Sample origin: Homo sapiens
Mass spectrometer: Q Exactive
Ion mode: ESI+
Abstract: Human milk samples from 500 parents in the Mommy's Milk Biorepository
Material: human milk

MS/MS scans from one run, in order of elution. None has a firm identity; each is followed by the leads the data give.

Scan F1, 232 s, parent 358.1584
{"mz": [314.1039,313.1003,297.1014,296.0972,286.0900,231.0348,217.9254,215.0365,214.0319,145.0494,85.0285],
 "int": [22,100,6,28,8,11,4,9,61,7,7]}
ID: Losses from the precursor: C2H7N to 313.1003. Tentative formulas, best first: C19H24N3O2S+ (score 0.68, explains 50%). If right, neutral C19H23N3O2S, [M+H]+. If C19H24N3O2S+: fragment formulas: 313.1003 C17H17N2O2S+, 286.0900 C16H16NO2S+, 214.0319 C12H8NOS+, 85.0285 C4H5O2+.

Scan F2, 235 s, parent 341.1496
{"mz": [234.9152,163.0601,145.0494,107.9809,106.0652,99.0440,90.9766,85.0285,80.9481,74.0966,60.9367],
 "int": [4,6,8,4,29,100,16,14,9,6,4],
 "annotation": ["","","C6H9O4+ loss of C13H12N2","","C7H8N+","C5H7O2+","","C4H5O2+","","C4H12N+",""]}
ID: Tentative composition C19H21N2O4+.

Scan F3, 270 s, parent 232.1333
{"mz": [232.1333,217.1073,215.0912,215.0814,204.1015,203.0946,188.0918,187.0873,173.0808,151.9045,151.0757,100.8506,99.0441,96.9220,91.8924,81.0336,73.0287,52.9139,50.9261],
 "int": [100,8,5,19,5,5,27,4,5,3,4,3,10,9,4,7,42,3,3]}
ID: Likely 7-Diethylamino-4-methylcoumarin, CCN(CC)c1ccc2c(C)cc(=O)oc2c1 (C14H17NO2, [M+H]+).

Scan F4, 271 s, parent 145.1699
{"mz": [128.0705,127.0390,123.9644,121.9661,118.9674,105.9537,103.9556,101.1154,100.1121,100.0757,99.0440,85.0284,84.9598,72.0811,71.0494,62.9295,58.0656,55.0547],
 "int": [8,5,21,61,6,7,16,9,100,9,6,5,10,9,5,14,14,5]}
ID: C8H21N2+; most likely C8H20N2 as [M+H]+. No structure assigned. Much of the strong signal is not assigned to this ion.

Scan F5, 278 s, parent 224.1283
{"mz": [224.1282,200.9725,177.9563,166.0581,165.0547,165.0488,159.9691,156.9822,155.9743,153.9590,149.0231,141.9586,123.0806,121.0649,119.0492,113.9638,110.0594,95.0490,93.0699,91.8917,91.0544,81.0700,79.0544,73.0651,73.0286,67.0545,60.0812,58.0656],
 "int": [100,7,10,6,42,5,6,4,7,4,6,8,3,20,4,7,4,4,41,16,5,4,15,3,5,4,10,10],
 "annotation": ["C12H18NO3+ precursor","","","","C9H9O3+ loss of C3H9N","","","","","","","","C8H11O+ loss of C4H7NO2","C8H9O+ loss of C4H9NO2","C8H7O+ loss of C4H11NO2","","C6H8NO+ loss of C6H10O2","C6H7O+ loss of C6H11NO2","C7H9+ loss of C5H9NO3","","C7H7+ loss of C5H11NO3","C6H9+ loss of C6H9NO3","C6H7+ loss of C6H11NO3","C4H9O+ loss of C8H9NO2","C3H5O2+ loss of C9H13NO","C5H7+ loss of C7H11NO3","C3H10N+ loss of C9H8O3","C3H8N+ loss of C9H10O3"]}
ID: Ion formula C12H18NO3+; adduct and structure open. A better scan would help confirm this.

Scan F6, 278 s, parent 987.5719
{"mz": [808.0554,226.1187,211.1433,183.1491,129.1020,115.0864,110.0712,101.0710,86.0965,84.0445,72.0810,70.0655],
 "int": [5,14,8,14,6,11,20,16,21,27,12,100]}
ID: By mass alone: 129.1020 C6H13N2O+, 115.0864 C5H11N2O+, 110.0712 C5H8N3+, 101.0710 C4H9N2O+, 86.0965 C5H12N+, 84.0445 C4H6NO+, 72.0810 C4H10N+, 70.0655 C4H8N+. Commonly read as 110.0712 (histidine immonium), 86.0965 (leucine or isoleucine immonium), 84.0445 (glutamate or glutamine fragment), though other structures fit.

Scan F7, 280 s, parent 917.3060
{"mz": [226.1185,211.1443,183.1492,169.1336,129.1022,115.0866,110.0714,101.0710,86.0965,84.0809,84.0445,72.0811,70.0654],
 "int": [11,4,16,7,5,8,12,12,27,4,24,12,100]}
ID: By mass alone: 169.1336 C9H17N2O+, 129.1022 C6H13N2O+, 115.0866 C5H11N2O+, 110.0714 C5H8N3+, 101.0710 C4H9N2O+, 86.0965 C5H12N+, 84.0445 C4H6NO+, 72.0811 C4H10N+, 70.0654 C4H8N+. Commonly read as 86.0965 (leucine or isoleucine immonium), 84.0445 (glutamate or glutamine fragment), 70.0654 (proline immonium), though other structures fit.

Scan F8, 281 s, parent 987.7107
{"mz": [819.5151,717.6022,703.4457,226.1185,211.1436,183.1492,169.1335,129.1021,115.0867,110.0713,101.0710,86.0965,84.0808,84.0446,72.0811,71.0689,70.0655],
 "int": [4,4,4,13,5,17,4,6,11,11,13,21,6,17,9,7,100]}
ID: By mass alone: 129.1021 C6H13N2O+, 115.0867 C5H11N2O+, 110.0713 C5H8N3+, 101.0710 C4H9N2O+, 86.0965 C5H12N+, 84.0808 C5H10N+, 84.0446 C4H6NO+, 72.0811 C4H10N+, 70.0655 C4H8N+. Commonly read as 86.0965 (leucine or isoleucine immonium), 84.0446 (glutamate or glutamine fragment), 70.0655 (proline immonium), though other structures fit.

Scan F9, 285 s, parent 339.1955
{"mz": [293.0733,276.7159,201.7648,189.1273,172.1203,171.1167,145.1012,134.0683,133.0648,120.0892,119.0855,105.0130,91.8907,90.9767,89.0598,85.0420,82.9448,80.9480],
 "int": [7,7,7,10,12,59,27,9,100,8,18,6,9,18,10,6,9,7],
 "annotation": ["","","","C13H17O+ loss of C9H10O2","","C13H15+ loss of C9H12O3","C11H13+ loss of C11H14O3","","C9H9O+","","C9H11+","","","","","","",""]}
ID: Ion formula C22H27O3+; adduct and structure open. A better scan would help confirm this.

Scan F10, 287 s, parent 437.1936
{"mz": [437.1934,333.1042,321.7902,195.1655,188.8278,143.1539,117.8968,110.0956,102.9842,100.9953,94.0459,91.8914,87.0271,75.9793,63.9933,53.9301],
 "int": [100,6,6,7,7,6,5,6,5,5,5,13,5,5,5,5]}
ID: Ion formula C24H30NaO6+; adduct and structure open. A better scan would help confirm this.

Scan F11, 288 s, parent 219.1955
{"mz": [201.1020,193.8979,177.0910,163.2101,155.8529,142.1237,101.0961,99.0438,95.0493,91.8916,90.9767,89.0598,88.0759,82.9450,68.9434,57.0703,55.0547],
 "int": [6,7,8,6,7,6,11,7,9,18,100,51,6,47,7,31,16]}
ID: C12H27O3+; most likely C12H26O3 as [M+H]+. No structure assigned.

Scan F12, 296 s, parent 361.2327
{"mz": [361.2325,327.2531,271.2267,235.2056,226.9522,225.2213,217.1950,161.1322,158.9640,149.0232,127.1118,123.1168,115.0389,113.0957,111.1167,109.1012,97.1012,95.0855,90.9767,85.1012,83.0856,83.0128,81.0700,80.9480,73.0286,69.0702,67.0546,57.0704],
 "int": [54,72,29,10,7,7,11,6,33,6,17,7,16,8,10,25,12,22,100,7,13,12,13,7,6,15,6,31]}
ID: By mass alone: 161.1322 C12H17+, 127.1118 C8H15O+, 123.1168 C9H15+, 115.0389 C5H7O3+, 113.0957 C7H13O+, 111.1167 C8H15+, 109.1012 C8H13+, 97.1012 C7H13+, 95.0855 C7H11+, 85.1012 C6H13+, 83.0856 C6H11+, 83.0128 C4H3O2+, 81.0700 C6H9+, 73.0286 C3H5O2+, 69.0702 C5H9+, 67.0546 C5H7+, 57.0704 C4H9+.

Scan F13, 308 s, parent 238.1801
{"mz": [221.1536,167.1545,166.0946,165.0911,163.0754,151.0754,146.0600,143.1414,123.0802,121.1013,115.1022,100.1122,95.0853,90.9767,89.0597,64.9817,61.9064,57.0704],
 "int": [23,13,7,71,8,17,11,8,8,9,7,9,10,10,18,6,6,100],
 "annotation": ["C14H21O2+ loss of NH3","","","C10H13O2+ loss of C4H11N","","C9H11O2+ loss of C5H13N","","","C8H11O+ loss of C6H13NO","C9H13+ loss of C5H11NO2","","","C7H11+ loss of C7H13NO2","","","","","C4H9+ loss of C10H15NO2"]}
ID: [M+NH4]+ of C14H20O2; best candidate, uncertain: 2,6-Di-tert-butyl-1,4-benzoquinone, CC(C)(C)C1=CC(=O)C=C(C(C)(C)C)C1=O.
Structure candidates for C14H20O2 [M+NH4]+, most likely first: 2,6-Di-tert-butyl-1,4-benzoquinone, CC(C)(C)C1=CC(=O)C=C(C(C)(C)C)C1=O (61%) | CC(C)(C)C1=CC(=O)C(C(C)(C)C)=CC1=O (12%) | other (27%)

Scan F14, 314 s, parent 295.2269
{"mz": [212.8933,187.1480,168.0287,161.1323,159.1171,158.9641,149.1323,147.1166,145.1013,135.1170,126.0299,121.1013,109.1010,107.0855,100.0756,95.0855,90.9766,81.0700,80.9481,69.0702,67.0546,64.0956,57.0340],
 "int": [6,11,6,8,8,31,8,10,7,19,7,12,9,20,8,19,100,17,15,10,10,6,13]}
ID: Ion formula C18H31O3+; adduct and structure open. A better scan would help confirm this. Much of the strong signal is not assigned to this ion.

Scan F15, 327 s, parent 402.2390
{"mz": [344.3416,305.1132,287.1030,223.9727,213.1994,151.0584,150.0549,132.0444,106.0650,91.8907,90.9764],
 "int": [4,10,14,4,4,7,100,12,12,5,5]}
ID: By mass alone: 106.0650 C7H8N+. Tentative formulas, best first: C22H32N3O4+ (score 0.35, explains 48%).

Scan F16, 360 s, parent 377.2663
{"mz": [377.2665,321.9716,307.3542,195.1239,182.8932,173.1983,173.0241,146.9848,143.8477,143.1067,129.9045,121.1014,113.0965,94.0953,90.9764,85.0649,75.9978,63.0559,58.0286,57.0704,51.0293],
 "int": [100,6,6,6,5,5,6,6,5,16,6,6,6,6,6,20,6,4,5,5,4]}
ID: Ion formula C21H38NaO4+; adduct and structure open. Another ion of the same compound would help confirm this.

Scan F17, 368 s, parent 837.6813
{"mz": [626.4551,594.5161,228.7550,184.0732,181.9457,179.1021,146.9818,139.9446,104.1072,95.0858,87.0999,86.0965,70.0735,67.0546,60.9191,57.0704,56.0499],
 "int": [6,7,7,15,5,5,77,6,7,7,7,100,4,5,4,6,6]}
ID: By mass alone: 104.1072 C5H14NO+, 95.0858 C7H11+, 86.0965 C5H12N+, 67.0546 C5H7+, 56.0499 C3H6N+.

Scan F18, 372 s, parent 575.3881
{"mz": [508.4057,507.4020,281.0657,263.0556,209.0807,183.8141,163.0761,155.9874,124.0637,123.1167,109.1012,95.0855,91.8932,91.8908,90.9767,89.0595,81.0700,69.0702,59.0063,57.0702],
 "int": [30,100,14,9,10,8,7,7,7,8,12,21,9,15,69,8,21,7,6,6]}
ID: By mass alone: 123.1167 C9H15+, 109.1012 C8H13+, 95.0855 C7H11+, 89.0595 C4H9O2+, 81.0700 C6H9+, 69.0702 C5H9+, 57.0702 C4H9+.

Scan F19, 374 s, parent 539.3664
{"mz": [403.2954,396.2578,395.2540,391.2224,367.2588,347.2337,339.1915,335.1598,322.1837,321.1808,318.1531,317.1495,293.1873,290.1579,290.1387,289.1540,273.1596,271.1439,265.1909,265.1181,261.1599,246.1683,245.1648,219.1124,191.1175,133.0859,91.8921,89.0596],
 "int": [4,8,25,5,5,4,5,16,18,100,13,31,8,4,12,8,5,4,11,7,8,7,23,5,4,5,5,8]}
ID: By mass alone: 133.0859 C6H13O3+, 89.0596 C4H9O2+.
